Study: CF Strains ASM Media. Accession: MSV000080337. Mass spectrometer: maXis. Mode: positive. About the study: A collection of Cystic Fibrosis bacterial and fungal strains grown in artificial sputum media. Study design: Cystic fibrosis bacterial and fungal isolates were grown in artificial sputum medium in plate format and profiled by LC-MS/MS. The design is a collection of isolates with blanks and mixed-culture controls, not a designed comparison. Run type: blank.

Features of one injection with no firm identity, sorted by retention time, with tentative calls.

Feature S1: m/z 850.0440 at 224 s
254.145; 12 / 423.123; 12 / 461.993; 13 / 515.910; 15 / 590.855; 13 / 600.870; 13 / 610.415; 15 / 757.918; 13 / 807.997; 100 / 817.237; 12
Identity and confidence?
Precursor loses C3H6 to 807.997. No confident formula. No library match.

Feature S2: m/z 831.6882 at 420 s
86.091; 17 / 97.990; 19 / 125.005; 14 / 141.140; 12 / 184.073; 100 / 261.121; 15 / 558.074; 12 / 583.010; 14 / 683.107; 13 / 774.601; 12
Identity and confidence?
Best ion formula, uncertain: C47H96N2O7P+. A better scan would help confirm this.

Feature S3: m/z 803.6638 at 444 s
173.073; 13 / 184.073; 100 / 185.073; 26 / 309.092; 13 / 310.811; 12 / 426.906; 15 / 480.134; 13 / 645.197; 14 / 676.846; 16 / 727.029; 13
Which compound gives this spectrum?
Tentatively the lipid SM 40:1;O3 (C45H91N2O7P, [M+H]+).

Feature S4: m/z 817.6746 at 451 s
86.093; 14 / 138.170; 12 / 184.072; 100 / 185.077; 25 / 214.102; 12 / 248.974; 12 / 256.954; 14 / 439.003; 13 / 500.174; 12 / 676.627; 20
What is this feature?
Best ion formula, uncertain: C46H94N2O7P+. A better scan would help confirm this.

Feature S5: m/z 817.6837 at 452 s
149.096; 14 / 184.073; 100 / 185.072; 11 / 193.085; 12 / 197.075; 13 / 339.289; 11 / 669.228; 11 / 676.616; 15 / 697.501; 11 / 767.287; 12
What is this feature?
Tentatively the lipid PC O-38:2 (C46H90NO7P, [M+NH4]+). A better scan would help confirm this. Estimated probability 0.69.

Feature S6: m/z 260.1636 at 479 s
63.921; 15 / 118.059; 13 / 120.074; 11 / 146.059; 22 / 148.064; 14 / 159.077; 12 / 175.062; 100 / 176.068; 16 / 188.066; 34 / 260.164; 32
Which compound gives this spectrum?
[M+H]+ of C16H21NO2; best candidate, uncertain: 2-heptyl-3-hydroxy-4(1H)-Quinolone, CCCCCCCc1nc2ccccc2c(O)c1O.

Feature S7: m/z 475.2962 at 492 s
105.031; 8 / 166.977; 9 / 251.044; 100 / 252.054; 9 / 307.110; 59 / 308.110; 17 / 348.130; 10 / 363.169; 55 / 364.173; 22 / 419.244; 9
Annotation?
Best ion formula, uncertain: C28H44O4P+. Some main peaks are unassigned, so the spectrum may be mixed.

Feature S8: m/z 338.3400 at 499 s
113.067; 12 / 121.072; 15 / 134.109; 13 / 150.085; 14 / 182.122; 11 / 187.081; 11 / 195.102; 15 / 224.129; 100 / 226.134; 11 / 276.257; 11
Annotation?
No confident formula. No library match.

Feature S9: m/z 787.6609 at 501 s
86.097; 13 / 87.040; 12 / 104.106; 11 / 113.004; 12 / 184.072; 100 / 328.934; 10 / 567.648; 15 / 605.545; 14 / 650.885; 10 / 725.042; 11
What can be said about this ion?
Fragments with one fitting formula: 104.106 C5H14NO+, 86.097 C5H12N+. No confident formula. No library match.

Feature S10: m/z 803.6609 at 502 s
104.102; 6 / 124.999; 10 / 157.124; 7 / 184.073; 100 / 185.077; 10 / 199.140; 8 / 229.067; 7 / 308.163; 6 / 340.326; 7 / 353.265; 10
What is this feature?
Tentatively the lipid SM 40:1;O3 (C45H91N2O7P, [M+H]+). Estimated probability 0.57.

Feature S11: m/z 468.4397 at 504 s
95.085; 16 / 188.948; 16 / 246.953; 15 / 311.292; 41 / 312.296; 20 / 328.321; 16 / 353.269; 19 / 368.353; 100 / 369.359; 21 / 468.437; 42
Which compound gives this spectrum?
Best ion formula, uncertain: C29H58NO3+.

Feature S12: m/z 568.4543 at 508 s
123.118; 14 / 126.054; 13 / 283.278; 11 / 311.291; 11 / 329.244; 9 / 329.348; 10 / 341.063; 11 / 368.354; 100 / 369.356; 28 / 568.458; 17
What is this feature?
Best ion formula, uncertain: C33H62NO6+. A better scan would help confirm this. Estimated probability 0.71.
Structure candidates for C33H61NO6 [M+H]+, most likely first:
0.14 CCCCCCCCCCCCCCCCCC(=O)OCCN1C(C)(C)CC(OC(=O)CCC(=O)O)CC1(C)C (in silico)
0.86 none of these

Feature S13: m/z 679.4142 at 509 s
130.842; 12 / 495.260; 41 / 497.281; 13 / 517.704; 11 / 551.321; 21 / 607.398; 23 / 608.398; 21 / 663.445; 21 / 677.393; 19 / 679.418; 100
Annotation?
Best ion formula, uncertain: C39H60NaO8+. Another ion of the same compound would help confirm this. Some main peaks are unassigned, so the spectrum may be mixed.

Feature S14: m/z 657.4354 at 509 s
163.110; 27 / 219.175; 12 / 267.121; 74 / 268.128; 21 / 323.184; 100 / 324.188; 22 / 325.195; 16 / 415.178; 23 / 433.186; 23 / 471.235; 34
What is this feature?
[M+H]+ of C39H60O8; best candidate, uncertain: CC(C)(C)c1cc(CCC(=O)OCC(CO)(CO)COC(=O)CCc2cc(C(C)(C)C)c(O)c(C(C)(C)C)c2)cc(C(C)(C)C)c1O. Class: Benzene and substituted derivatives. Estimated probability 0.62.
Structure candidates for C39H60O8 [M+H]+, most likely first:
0.62 CC(C)(C)c1cc(CCC(=O)OCC(CO)(CO)COC(=O)CCc2cc(C(C)(C)C)c(O)c(C(C)(C)C)c2)cc(C(C)(C)C)c1O
0.07 CC(C)(C)c1cc(CCC(=O)OCC(C)(COC(=O)CCc2cc(C(C)(C)C)c(O)c(C(C)(C)C)c2)C(O)O)cc(C(C)(C)C)c1O
0.31 none of these

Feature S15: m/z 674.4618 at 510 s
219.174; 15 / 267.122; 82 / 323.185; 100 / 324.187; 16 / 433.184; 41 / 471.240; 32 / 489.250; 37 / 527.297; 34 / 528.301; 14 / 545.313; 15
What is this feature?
[M+NH4]+ of C39H60O8, probably CC(C)(C)c1cc(CCC(=O)OCC(CO)(CO)COC(=O)CCc2cc(C(C)(C)C)c(O)c(C(C)(C)C)c2)cc(C(C)(C)C)c1O. Estimated probability 0.75.
Structure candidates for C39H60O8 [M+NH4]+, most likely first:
0.75 CC(C)(C)c1cc(CCC(=O)OCC(CO)(CO)COC(=O)CCc2cc(C(C)(C)C)c(O)c(C(C)(C)C)c2)cc(C(C)(C)C)c1O
0.25 none of these

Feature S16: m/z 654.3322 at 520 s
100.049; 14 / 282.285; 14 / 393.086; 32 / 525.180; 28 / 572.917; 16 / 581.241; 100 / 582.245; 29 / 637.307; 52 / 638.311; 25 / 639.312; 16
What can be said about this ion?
Precursor loses NH3 to 637.307. Best ion formula, uncertain: C33H54NO8P2+. This spectrum alone may not be enough to confirm it. Estimated probability 0.66.
Structure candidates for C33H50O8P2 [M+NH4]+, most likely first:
0.34 CC(C)(C)c1ccc(OP2(=O)OCC3(CO2)COP(=O)(Oc2ccc(C(C)(C)C)cc2C(C)(C)C)OC3)c(C(C)(C)C)c1
0.66 none of these

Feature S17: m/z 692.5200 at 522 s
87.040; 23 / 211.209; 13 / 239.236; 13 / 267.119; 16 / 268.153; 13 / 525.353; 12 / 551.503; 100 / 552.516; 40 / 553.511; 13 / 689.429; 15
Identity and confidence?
Precursor loses C2H8NO4P to 551.503. Best ion formula, uncertain: C37H75NO8P+. Estimated probability 0.90.

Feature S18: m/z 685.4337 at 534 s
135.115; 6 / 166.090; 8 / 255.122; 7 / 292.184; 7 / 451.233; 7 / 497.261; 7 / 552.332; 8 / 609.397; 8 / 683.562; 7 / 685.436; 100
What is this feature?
Composition C42H63NaO4P+; not identified further. Another ion of the same compound would help confirm this.

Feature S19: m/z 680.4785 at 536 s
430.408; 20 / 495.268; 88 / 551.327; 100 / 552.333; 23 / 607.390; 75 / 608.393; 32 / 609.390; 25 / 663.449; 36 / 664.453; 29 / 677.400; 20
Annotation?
Precursor loses NH3 to 663.449. Best ion formula, uncertain: C42H67NO4P+. Estimated probability 0.57.

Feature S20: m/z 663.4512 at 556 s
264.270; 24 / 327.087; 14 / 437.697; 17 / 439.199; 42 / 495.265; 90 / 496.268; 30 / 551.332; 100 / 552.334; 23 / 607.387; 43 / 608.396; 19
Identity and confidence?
Precursor loses C4H8 to 607.387. C42H64O4P+; most likely C42H63O4P as [M+H]+. No structure assigned.

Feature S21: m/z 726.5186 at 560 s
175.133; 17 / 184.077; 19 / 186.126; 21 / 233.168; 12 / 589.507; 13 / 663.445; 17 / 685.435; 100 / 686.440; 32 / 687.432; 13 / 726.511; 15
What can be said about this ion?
Best ion formula, uncertain: C39H78KNO6P+. Another ion of the same compound would help confirm this. Some main peaks are unassigned, so the spectrum may be mixed.

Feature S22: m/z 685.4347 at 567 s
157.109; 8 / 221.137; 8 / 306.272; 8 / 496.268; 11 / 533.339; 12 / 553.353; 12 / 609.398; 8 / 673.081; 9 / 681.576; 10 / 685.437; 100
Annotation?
Composition C42H63NaO4P+; not identified further. Another ion of the same compound would help confirm this.

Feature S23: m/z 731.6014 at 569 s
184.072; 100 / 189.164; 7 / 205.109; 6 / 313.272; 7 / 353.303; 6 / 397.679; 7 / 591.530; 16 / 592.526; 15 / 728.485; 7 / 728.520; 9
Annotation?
Best ion formula, uncertain: C41H84N2O6P+. Estimated probability 0.57.

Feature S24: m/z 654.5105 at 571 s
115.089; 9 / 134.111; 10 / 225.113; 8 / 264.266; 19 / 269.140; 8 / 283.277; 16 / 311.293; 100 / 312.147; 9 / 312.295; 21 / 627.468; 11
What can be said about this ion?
Tentatively CCCCCCCCCCCCCCCCCC(=O)OCCOCCOCCOCCOCCOCCOCCOCCO or a related isomer (C34H68O10, [M+NH4]+). A better scan would help confirm this. Estimated probability 0.61.
Structure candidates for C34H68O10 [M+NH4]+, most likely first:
0.61 CCCCCCCCCCCCCCCCCC(=O)OCCOCCOCCOCCOCCOCCOCCOCCO
0.39 none of these

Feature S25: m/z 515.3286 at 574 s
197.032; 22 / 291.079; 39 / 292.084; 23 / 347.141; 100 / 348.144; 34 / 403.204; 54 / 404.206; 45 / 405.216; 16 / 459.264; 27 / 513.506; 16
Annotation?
Precursor loses C4H8 to 459.264. Best ion formula, uncertain: C31H48O4P+.

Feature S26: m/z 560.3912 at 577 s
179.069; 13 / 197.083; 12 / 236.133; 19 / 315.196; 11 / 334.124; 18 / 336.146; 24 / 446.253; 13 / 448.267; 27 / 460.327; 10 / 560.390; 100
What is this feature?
Best ion formula, uncertain: C31H55NNaO6+. A better scan would help confirm this.

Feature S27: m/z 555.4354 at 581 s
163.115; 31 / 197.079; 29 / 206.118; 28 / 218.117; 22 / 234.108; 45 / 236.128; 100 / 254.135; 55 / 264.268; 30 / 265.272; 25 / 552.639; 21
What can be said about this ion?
Best ion formula, uncertain: C31H59N2O6+. Another ion of the same compound would help confirm this.

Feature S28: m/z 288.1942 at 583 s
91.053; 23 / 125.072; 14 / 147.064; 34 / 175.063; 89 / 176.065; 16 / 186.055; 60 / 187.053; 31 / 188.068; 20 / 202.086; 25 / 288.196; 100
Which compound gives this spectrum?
Best ion formula, uncertain: C18H26NO2+. Some main peaks are unassigned, so the spectrum may be mixed.

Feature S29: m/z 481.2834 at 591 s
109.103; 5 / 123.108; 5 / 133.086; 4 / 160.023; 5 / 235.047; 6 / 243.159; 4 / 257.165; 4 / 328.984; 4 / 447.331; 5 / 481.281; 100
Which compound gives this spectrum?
Composition C28H43NaO3P+; not identified further. Another ion of the same compound would help confirm this.

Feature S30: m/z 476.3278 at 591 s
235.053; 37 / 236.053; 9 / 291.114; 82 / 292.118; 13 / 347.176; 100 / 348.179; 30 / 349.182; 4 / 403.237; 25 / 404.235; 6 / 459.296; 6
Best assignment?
[M+NH4]+ of C28H43O3P; best candidate, uncertain: bis(2,4-ditert-butylphenyl) hydrogen phosphite, CC(C)(C)c1ccc(OP(O)Oc2ccc(C(C)(C)C)cc2C(C)(C)C)c(C(C)(C)C)c1. Estimated probability 0.56.
Structure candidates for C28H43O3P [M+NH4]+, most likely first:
0.56 bis(2,4-ditert-butylphenyl) hydrogen phosphite, CC(C)(C)c1ccc(OP(O)Oc2ccc(C(C)(C)C)cc2C(C)(C)C)c(C(C)(C)C)c1
0.44 none of these
